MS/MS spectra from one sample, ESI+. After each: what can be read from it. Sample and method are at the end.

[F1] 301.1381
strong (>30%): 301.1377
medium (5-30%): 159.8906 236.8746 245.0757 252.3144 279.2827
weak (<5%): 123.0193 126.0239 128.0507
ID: Best ion formula, uncertain: C16H22NaO4+. Retention time: 953 s.

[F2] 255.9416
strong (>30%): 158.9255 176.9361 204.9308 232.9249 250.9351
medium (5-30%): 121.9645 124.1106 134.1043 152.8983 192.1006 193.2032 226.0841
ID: Reads as inorganic or metal-containing ion. Retention time: 953 s.

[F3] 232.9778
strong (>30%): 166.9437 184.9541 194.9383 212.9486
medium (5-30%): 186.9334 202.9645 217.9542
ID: Reads as inorganic or metal-containing ion. Retention time: 954 s.

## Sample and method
Mass spectrometer: Orbitrap Fusion
Method: positive mode MS2, Orbitrap Fusion
Run type: blank
Project: DOM Interlab-LCMS 2021 - lab20
Repository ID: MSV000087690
